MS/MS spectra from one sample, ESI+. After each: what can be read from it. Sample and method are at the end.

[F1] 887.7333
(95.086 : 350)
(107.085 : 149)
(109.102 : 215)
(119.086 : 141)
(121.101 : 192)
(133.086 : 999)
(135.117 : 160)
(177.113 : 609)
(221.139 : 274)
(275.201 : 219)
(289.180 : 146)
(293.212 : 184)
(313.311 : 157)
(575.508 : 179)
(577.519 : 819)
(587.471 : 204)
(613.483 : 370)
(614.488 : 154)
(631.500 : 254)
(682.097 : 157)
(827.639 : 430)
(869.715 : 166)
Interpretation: Best ion formula, uncertain: C55H99O8+. This ion alone may not settle the call. The spectrum may be mixed. It comes off at 542 s. Energy setting: 35.
Assigned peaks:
613.483 = C39H65O5+
577.519 = C37H69O4+
313.311 = C20H41O2+
293.212 = C18H29O3+
289.180 = C18H25O3+
275.201 = C18H27O2+
135.117 = C10H15+
121.101 = C9H13+
119.086 = C9H11+
109.102 = C8H13+
107.085 = C8H11+
95.086 = C7H11+

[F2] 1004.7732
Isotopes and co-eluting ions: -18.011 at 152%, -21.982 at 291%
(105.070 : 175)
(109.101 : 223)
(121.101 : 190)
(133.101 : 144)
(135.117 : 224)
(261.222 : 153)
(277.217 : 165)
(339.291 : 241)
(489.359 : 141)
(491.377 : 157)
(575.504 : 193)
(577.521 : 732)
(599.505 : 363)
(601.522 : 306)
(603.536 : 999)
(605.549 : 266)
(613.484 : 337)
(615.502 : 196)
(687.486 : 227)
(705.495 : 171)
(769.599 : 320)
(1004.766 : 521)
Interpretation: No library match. No formula scored well. By mass alone: 135.117 C10H15+, 121.101 C9H13+, 109.101 C8H13+, 105.070 C8H9+. It comes off at 543 s. Energy setting: 35.

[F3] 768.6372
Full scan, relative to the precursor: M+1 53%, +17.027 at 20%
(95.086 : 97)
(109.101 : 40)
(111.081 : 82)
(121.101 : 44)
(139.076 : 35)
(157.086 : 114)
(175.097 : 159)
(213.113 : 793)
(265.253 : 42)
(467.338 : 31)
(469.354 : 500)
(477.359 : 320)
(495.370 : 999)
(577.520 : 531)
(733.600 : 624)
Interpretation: Best ion formula, uncertain: C45H86NO8+. It comes off at 544 s. Energy setting: 35.
Assigned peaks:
733.600 = C45H81O7+ loss of H2O + NH3
577.520 = C37H69O4+ loss of C8H17NO4
495.370 = C29H51O6+
469.354 = C27H49O6+
265.253 = C18H33O+
213.113 = C11H17O4+
175.097 = C8H15O4+
157.086 = C8H13O3+
121.101 = C9H13+
111.081 = C7H11O+
95.086 = C7H11+

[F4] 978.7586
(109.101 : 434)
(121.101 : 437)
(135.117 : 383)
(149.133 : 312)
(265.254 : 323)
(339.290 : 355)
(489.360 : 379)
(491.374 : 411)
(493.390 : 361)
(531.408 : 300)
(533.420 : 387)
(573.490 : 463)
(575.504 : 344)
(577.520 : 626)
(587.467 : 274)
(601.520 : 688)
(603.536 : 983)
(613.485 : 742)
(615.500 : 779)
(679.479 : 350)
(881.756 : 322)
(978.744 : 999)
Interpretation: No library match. No formula scored well. By mass alone: 149.133 C11H17+, 135.117 C10H15+, 121.101 C9H13+, 109.101 C8H13+. It comes off at 547 s. Energy setting: 35.

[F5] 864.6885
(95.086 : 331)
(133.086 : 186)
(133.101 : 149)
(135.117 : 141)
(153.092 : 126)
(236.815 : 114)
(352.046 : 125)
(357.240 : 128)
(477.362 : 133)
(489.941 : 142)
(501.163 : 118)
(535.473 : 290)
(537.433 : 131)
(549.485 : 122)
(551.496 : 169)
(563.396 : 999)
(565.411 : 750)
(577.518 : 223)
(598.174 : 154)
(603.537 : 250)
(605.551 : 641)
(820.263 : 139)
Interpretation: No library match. No formula scored well. By mass alone: 135.117 C10H15+, 95.086 C7H11+. The spectrum may be mixed. It comes off at 548 s. Energy setting: 35.

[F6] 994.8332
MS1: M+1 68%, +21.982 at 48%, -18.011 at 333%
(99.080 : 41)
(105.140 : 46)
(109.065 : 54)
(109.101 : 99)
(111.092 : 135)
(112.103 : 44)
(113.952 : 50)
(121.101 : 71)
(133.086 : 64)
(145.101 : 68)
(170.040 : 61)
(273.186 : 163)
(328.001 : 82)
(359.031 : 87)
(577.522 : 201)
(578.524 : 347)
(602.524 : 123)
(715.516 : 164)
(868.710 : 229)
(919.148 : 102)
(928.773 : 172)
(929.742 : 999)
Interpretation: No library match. No formula scored well. By mass alone: 145.101 C11H13+, 121.101 C9H13+, 111.092 C6H11N2+, 109.101 C8H13+, 109.065 C7H9O+. It comes off at 549 s. Energy setting: 35.

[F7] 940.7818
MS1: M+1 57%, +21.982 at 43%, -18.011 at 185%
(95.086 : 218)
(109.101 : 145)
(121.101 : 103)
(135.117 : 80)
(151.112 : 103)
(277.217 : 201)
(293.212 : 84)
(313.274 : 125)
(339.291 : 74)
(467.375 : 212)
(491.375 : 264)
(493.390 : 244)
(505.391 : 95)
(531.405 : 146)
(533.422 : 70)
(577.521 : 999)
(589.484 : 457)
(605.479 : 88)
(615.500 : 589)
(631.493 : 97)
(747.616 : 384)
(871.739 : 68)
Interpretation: Best ion formula, uncertain: C55H106NO10+. This ion alone may not settle the call. It comes off at 549 s. Energy setting: 35.
Assigned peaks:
577.521 = C37H69O4+
493.390 = C30H53O5+
491.375 = C30H51O5+
467.375 = C28H51O5+
339.291 = C21H39O3+
313.274 = C19H37O3+
293.212 = C18H29O3+
277.217 = C18H29O2+
151.112 = C10H15O+
135.117 = C10H15+
121.101 = C9H13+
109.101 = C8H13+
95.086 = C7H11+

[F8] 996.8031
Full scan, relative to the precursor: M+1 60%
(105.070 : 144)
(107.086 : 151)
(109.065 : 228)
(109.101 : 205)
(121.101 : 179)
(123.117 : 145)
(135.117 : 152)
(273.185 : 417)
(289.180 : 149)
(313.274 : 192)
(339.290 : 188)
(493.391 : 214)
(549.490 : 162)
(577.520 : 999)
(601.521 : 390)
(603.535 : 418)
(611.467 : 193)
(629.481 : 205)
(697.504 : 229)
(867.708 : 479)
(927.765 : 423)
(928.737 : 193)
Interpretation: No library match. No formula scored well. Precursor loses C5H8 to 928.737. By mass alone: 135.117 C10H15+, 123.117 C9H15+, 121.101 C9H13+, 109.101 C8H13+, 109.065 C7H9O+, 107.086 C8H11+, 105.070 C8H9+. It comes off at 550 s. Energy setting: 35.

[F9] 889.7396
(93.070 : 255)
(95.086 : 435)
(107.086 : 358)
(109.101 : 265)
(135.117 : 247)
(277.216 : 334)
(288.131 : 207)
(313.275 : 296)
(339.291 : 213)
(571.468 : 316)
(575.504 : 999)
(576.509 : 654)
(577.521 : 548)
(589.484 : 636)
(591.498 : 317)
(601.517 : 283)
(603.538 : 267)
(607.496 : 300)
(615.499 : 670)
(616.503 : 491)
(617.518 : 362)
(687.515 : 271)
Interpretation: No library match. No formula scored well. By mass alone: 135.117 C10H15+, 109.101 C8H13+, 107.086 C8H11+, 95.086 C7H11+, 93.070 C7H9+. It comes off at 551 s. Energy setting: 35.

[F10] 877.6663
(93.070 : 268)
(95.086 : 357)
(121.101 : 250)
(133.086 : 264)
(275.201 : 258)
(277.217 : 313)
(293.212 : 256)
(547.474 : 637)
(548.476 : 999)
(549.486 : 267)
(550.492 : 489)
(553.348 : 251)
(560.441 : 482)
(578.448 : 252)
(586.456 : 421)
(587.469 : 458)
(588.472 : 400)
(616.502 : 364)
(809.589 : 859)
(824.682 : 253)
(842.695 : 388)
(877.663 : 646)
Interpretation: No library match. No formula scored well. By mass alone: 121.101 C9H13+, 95.086 C7H11+, 93.070 C7H9+. The spectrum may be mixed. It comes off at 552 s. Energy setting: 35.

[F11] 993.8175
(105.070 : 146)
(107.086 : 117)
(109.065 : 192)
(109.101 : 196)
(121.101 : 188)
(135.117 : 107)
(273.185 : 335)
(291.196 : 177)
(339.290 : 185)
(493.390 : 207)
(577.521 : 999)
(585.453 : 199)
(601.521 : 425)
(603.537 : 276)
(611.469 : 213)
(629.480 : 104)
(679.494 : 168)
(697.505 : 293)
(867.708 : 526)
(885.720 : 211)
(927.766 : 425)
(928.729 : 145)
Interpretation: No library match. No formula scored well. By mass alone: 135.117 C10H15+, 121.101 C9H13+, 109.101 C8H13+, 109.065 C7H9O+, 107.086 C8H11+, 105.070 C8H9+. The spectrum may be mixed. It comes off at 553 s. Energy setting: 35.

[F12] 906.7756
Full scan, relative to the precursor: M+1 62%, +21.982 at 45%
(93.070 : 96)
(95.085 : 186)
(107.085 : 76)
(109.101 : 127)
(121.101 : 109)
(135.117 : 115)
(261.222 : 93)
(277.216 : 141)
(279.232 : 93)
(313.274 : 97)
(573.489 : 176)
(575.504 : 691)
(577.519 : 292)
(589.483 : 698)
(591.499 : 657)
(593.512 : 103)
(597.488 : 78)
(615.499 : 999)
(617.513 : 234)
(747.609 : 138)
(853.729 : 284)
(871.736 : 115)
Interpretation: Best ion formula, uncertain: C55H104NO8+. It comes off at 554 s. Energy setting: 35.
Assigned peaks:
871.736 = C55H99O7+ loss of H2O + NH3
853.729 = C55H97O6+ loss of 2 H2O + NH3
617.513 = C39H69O5+
593.512 = C37H69O5+
591.499 = C37H67O5+
589.483 = C37H65O5+
577.519 = C37H69O4+
575.504 = C37H67O4+
573.489 = C37H65O4+
313.274 = C19H37O3+
279.232 = C18H31O2+
277.216 = C18H29O2+
261.222 = C18H29O+
135.117 = C10H15+
121.101 = C9H13+
109.101 = C8H13+
107.085 = C8H11+
95.085 = C7H11+
93.070 = C7H9+

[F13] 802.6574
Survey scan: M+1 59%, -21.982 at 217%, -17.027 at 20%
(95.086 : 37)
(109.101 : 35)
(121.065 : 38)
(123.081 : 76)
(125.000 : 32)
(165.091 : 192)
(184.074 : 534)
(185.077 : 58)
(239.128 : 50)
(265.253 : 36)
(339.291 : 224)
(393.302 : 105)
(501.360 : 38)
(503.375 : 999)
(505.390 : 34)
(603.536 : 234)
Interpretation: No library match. No formula scored well. By mass alone: 165.091 C10H13O2+, 123.081 C8H11O+. It comes off at 558 s. Energy setting: 35.

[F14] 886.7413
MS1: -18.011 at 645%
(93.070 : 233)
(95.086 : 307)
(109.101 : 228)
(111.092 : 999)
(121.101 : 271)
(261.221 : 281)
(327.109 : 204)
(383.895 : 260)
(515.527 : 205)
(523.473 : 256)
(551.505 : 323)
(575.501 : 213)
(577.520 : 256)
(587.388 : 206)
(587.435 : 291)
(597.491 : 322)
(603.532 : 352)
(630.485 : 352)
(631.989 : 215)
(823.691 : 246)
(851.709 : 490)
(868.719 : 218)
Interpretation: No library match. No formula scored well. By mass alone: 121.101 C9H13+, 111.092 C6H11N2+, 109.101 C8H13+, 95.086 C7H11+, 93.070 C7H9+. It comes off at 561 s. Energy setting: 35.

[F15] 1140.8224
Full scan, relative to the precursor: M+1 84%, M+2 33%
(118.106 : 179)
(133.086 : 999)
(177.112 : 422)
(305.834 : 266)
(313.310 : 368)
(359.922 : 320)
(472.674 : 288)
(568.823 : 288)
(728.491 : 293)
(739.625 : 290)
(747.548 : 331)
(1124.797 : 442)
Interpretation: [M+NH4]+ of C56H114O21; a weak lead is Polyethylene glycol cetyl ether, CCCCCCCCCCCCCCCCOCCOCCOCCOCCOCCOCCOCCOCCOCCOCCOCCOCCOCCOCCOCCOCCOCCOCCOCCOCCO or something close to it. It comes off at 563 s. Energy setting: 35.

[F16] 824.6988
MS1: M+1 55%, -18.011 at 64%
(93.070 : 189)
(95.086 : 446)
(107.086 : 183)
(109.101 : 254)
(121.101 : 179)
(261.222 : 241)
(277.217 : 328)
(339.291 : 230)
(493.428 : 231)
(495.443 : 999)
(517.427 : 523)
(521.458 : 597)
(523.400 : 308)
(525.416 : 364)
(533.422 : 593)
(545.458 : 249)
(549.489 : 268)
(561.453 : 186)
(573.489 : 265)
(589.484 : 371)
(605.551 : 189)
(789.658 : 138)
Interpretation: Best ion formula, uncertain: C49H94NO8+. It comes off at 564 s. Energy setting: 35.
Assigned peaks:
789.658 = C49H89O7+ loss of H2O + NH3
605.551 = C39H73O4+
549.489 = C35H65O4+
525.416 = C31H57O6+
523.400 = C31H55O6+
521.458 = C33H61O4+
495.443 = C31H59O4+
339.291 = C21H39O3+
277.217 = C18H29O2+
261.222 = C18H29O+
121.101 = C9H13+
109.101 = C8H13+
107.086 = C8H11+
95.086 = C7H11+
93.070 = C7H9+

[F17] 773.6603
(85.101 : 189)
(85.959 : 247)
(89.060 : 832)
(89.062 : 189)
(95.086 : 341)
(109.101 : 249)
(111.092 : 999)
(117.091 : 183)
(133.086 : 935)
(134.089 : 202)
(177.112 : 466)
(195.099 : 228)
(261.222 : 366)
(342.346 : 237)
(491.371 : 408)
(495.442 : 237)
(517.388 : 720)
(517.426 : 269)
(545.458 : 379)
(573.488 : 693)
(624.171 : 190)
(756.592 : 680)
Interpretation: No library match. No formula scored well. By mass alone: 117.091 C6H13O2+, 111.092 C6H11N2+, 109.101 C8H13+, 95.086 C7H11+, 89.060 C4H9O2+, 85.101 C6H13+. Commonly read as 89.060 (polyethylene glycol unit), though other structures fit. The spectrum may be mixed. It comes off at 565 s. Energy setting: 35.

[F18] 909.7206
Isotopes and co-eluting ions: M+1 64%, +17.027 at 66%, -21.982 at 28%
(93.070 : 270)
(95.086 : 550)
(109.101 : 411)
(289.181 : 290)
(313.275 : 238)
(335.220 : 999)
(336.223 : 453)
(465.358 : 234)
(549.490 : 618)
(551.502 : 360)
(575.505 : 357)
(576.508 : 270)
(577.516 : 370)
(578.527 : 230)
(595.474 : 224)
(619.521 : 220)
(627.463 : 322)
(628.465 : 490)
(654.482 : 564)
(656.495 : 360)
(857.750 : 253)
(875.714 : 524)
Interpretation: Best ion formula, uncertain: C55H98NaO8+. It comes off at 566 s. Energy setting: 35.
Assigned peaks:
654.482 = C39H67NaO6+•
627.463 = C39H63O6+
595.474 = C39H63O4+
577.516 = C35H70NaO4+
575.505 = C37H67O4+
549.490 = C35H65O4+
465.358 = C28H49O5+
335.220 = C18H32NaO4+
313.275 = C19H37O3+
289.181 = C18H25O3+
109.101 = C8H13+
95.086 = C7H11+
93.070 = C7H9+

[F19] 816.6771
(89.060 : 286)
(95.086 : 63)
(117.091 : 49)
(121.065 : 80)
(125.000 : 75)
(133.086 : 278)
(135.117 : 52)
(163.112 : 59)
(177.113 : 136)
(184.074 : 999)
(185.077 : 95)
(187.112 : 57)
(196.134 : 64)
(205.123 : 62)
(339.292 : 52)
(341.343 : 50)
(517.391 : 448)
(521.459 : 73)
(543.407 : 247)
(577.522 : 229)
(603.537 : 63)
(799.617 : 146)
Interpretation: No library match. No formula scored well. By mass alone: 163.112 C11H15O+, 135.117 C10H15+, 121.065 C8H9O+, 95.086 C7H11+, 89.060 C4H9O2+. Commonly read as 89.060 (polyethylene glycol unit), though other structures fit. The spectrum may be mixed. It comes off at 571 s. Energy setting: 35.

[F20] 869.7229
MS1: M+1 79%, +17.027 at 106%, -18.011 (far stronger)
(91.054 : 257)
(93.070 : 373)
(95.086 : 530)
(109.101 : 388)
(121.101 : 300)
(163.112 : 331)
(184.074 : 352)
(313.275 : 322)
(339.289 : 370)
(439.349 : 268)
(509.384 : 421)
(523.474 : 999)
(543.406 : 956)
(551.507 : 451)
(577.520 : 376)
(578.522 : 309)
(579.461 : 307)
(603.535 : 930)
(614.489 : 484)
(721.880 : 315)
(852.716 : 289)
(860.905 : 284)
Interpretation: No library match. No formula scored well. By mass alone: 163.112 C11H15O+, 121.101 C9H13+, 109.101 C8H13+, 95.086 C7H11+, 93.070 C7H9+, 91.054 C7H7+. Commonly read as 91.054 (benzyl or tropylium), though other structures fit. It comes off at 574 s. Energy setting: 35.

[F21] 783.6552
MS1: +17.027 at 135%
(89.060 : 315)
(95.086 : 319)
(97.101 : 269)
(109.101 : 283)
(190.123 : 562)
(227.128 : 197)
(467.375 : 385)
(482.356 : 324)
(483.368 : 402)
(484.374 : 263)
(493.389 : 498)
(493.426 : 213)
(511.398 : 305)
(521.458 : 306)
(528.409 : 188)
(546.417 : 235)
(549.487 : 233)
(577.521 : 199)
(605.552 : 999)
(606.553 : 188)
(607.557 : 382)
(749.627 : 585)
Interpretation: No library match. No formula scored well. By mass alone: 109.101 C8H13+, 97.101 C7H13+, 95.086 C7H11+, 89.060 C4H9O2+. Commonly read as 89.060 (polyethylene glycol unit), though other structures fit. It comes off at 575 s. Energy setting: 35.

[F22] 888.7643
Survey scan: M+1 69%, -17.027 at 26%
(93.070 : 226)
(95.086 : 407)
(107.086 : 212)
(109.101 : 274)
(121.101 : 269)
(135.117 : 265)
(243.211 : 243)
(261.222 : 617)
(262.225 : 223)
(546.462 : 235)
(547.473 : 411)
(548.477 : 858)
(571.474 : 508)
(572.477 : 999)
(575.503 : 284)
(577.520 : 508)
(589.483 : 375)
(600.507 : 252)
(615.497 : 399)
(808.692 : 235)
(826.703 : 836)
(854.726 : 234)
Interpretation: Best ion formula, uncertain: C55H102NO7+. It comes off at 576 s. Energy setting: 35.
Assigned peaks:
854.726 = C54H96NO6+ loss of CH6O
826.703 = C53H94O6+•
808.692 = C53H92O5+•
615.497 = C39H67O5+
589.483 = C37H65O5+
577.520 = C37H69O4+
575.503 = C37H67O4+
571.474 = C37H63O4+
547.473 = C35H63O4+
261.222 = C18H29O+
243.211 = C18H27+
135.117 = C10H15+
121.101 = C9H13+
109.101 = C8H13+
107.086 = C8H11+
95.086 = C7H11+
93.070 = C7H9+

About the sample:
Sample origin: Homo sapiens
MS platform: Obitrap ID-X Tribrid
Study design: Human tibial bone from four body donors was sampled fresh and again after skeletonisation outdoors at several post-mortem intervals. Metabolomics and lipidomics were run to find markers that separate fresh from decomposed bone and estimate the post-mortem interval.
Decomposition stage: Fresh
Method: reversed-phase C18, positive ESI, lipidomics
Clinical group: deceased body donor
Material: tibial bone
Time: 2-10 days (fresh, pre-placement)
Dataset: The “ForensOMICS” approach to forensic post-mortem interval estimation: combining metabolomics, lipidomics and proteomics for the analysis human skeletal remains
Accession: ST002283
